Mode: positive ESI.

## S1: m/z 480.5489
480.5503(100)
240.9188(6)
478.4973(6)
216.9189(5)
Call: Best ion formula, uncertain: C33H70N+. This scan alone may not settle the call. Observed at 602 s.

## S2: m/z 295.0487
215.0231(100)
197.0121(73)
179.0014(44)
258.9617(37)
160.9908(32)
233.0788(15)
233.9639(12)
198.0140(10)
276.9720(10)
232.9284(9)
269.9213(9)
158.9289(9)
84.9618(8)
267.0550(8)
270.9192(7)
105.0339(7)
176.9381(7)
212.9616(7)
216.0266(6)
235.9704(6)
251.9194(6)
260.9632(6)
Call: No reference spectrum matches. Formula candidates: C11H11N4O4S+ (57% of fragment height). Observed at 47 s.

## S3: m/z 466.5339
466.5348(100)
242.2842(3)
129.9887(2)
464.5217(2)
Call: Ion formula C32H68N+; adduct and structure open. Observed at 568 s.

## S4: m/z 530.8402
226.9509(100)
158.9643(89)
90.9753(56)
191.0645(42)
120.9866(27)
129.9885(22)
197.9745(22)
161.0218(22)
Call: Reads as salt cluster ion (C5H9O12Cl2Na7K+). Confidence 0.85. Observed at 698 s.

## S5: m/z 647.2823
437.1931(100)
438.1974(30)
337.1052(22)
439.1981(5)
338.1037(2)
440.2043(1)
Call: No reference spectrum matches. Formula candidates: C30H48O13P+ (100% of fragment height). Observed at 348 s.

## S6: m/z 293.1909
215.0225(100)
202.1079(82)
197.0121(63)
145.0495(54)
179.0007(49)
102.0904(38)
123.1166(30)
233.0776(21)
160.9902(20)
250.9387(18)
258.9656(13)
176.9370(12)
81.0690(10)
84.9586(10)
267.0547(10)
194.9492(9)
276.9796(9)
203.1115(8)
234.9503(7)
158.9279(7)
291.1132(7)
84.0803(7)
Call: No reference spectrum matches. No formula scored well. By mass alone: 84.0803 C5H10N+. Observed at 17 s.

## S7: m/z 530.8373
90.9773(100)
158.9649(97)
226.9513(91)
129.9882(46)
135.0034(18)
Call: Likely inorganic or metal-containing ion. Confidence 0.80. Observed at 665 s.

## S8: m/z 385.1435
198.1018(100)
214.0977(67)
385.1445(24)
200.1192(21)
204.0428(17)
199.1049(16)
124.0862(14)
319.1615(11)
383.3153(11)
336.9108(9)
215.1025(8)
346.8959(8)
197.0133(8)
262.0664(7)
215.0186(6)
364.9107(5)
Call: Likely formula C18H20N6O2S ([M+H]+, ion C18H21N6O2S+). Observed at 267 s.

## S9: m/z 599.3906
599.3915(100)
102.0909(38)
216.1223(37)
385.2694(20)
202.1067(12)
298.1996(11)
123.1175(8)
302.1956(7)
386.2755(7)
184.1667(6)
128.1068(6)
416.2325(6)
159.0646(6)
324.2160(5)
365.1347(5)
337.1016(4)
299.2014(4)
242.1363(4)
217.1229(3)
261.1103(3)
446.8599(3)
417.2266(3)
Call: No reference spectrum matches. No formula scored well. By mass alone: 123.1175 C9H15+. Observed at 179 s.

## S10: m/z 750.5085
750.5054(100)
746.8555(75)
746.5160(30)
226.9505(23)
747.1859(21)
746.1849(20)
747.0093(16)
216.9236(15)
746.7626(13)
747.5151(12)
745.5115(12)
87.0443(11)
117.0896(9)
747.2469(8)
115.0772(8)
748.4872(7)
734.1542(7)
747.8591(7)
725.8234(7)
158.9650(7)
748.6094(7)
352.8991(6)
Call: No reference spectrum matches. No formula scored well. By mass alone: 115.0772 C6H11O2+, 87.0443 C4H7O2+. Observed at 634 s.

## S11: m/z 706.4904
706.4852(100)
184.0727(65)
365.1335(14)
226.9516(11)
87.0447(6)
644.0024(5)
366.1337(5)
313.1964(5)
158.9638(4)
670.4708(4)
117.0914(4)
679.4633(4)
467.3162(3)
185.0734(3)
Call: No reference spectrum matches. Formula candidates: C37H74NO7P2+ (94% of fragment height). By mass alone: 87.0447 C4H7O2+. Observed at 529 s.

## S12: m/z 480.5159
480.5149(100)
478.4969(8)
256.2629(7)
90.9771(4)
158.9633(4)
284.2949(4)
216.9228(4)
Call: Likely formula C32H65NO ([M+H]+, ion C32H66NO+). Observed at 615 s.

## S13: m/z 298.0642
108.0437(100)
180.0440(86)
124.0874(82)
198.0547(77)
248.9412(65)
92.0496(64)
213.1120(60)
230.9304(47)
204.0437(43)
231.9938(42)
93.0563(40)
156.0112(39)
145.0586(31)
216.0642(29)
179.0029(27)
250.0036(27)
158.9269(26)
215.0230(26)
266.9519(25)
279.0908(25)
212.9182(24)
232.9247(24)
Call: Likely metal adduct ion. Confidence 0.51. Observed at 158 s.

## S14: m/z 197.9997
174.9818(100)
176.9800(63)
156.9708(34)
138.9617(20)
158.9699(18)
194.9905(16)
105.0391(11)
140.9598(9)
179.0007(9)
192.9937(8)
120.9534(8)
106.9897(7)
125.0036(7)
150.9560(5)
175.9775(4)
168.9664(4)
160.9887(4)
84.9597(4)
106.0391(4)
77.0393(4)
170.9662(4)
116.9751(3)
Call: Likely inorganic or metal-containing ion. Confidence 0.80. Observed at 201 s.

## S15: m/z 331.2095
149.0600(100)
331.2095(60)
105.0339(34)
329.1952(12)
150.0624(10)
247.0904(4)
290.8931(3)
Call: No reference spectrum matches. No formula scored well. Observed at 227 s.

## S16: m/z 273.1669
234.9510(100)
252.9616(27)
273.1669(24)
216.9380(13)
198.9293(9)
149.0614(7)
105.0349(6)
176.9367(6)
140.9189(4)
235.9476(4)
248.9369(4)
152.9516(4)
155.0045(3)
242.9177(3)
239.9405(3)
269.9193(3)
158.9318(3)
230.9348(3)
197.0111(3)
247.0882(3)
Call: Likely inorganic or metal-containing ion. Confidence 0.80. Observed at 200 s.

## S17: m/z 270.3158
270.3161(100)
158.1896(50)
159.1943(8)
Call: Best ion formula, uncertain: C18H40N+. Confidence 0.65. Observed at 372 s.
Annotated peaks: 270.3161 precursor; 158.1896 C10H24N+ loss of C8H16

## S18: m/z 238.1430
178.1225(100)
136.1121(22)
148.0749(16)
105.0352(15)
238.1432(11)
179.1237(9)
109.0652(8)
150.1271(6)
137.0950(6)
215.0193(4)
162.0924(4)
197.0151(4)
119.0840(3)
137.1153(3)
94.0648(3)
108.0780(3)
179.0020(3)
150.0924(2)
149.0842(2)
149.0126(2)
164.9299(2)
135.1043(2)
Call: Likely formula C13H19NO3 ([M+H]+, ion C13H20NO3+). Confidence 0.84. Observed at 294 s.
Annotated peaks: 238.1432 precursor; 178.1225 C11H16NO+ loss of C2H4O2; 150.1271 C10H16N+ loss of C3H4O3; 148.0749 C9H10NO+ loss of C4H10O2; 137.0950 C9H13O+ loss of C4H7NO2; 136.1121 C9H14N+ loss of C4H6O3; 109.0652 C7H9O+ loss of C6H11NO2; 105.0352 C7H5O+ loss of C6H15NO2

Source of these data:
Instrument: impact
Sample metadata: run type: blank; method: C18 RP-UHPLC, positive mode, Bruker Maxis Impact
Project: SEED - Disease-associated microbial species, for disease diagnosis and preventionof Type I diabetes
